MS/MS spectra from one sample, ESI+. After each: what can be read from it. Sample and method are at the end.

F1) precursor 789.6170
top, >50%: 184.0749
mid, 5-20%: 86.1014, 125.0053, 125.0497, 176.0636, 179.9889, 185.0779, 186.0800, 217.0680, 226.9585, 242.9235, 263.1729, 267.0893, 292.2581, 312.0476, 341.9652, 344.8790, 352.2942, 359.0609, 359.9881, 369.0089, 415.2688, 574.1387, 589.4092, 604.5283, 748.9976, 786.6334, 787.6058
Likely the lipid PC 36:1 (C44H86NO8P, [M+H]+). What was isolated is the M+1 isotope of that ion. Eluted at 12.3 min.

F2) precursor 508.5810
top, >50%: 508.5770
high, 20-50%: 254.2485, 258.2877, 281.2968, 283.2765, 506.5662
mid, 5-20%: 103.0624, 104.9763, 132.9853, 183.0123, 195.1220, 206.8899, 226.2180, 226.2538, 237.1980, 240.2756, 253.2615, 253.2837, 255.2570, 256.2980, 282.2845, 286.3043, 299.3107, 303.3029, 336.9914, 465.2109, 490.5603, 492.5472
Ion formula probably C35H74N+. This scan alone may not settle the call. Some main peaks are unassigned, so the spectrum may be mixed. Eluted at 12.3 min.

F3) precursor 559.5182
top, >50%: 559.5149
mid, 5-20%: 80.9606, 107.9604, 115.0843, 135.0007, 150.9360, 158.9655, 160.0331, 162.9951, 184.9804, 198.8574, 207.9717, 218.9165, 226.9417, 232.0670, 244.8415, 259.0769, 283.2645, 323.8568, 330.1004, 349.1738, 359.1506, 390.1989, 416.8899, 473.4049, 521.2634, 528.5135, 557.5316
Ion formula probably C34H68N2NaO2+. This ion alone may not settle the call. Some main peaks are unassigned, so the spectrum may be mixed. Eluted at 11.6 min.

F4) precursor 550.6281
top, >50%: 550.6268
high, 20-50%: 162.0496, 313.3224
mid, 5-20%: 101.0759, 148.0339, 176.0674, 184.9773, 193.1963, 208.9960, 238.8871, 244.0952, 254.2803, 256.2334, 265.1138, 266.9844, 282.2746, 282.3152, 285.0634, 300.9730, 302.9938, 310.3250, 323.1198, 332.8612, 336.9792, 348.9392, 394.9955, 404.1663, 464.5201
Ion formula probably C38H80N+. Some main peaks are unassigned, so the spectrum may be mixed. Eluted at 12.2 min.

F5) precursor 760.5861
top, >50%: 184.0751
mid, 5-20%: 101.0701, 122.9842 [C2H4O4P+], 150.9435 [C2O6P+], 158.9625, 185.0838, 206.1241, 216.9184, 218.9227, 226.9530, 301.0566, 320.8663, 346.9528, 354.3377 [C22H44NO2+], 355.0865, 361.8533, 382.3623, 455.1387, 465.3950 [C29H53O4+], 484.8837, 489.9701, 517.5360 [C36H69O+], 573.5328 [C35H74O3P+], 584.1505, 595.4469, 616.5811, 713.6491, 739.5337
Likely the lipid PC 34:1 (C42H82NO8P, [M+H]+). Eluted at 12.7 min.

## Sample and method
Acquired on: maXis
Sample: run type: blank
Project: 3D WinCF Tubes
Keywords: cystic fibrosis
